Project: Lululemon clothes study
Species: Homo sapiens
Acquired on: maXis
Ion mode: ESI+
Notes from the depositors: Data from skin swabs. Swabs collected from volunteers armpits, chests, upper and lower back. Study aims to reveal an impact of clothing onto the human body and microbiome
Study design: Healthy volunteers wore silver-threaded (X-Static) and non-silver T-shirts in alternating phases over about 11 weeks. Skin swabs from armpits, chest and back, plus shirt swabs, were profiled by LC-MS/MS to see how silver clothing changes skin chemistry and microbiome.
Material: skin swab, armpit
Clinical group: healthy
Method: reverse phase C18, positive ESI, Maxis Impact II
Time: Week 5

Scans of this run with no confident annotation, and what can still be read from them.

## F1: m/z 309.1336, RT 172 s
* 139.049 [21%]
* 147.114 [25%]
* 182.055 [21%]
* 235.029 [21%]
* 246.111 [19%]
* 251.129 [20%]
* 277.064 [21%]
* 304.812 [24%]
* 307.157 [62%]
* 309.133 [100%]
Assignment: Best ion formula, uncertain: C16H21O6+. The call may need more than this one scan. Much of the strong signal is not assigned to this ion.

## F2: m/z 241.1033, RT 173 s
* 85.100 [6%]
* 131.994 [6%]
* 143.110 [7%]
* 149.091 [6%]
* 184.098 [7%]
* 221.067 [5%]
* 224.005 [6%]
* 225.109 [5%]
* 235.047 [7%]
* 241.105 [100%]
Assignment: Best ion formula, uncertain: C10H18NaO5+. Another ion of the same compound would help confirm this.

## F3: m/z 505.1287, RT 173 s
* 133.099 [13%]
* 177.015 [7%] <C7H6NaO4+>
* 181.051 [27%] <C9H9O4+>
* 191.141 [15%]
* 209.153 [19%]
* 267.153 [8%]
* 275.095 [6%]
* 305.069 [7%]
* 365.081 [9%] <C15H18NaO9+ (C7H8O3 lost)>
* 505.132 [100%] <precursor>
Assignment: Ion C22H26NaO12+, likely [M+Na]+ of C22H26O12; structure open. Another ion of the same compound would help confirm this. (p = 0.77)
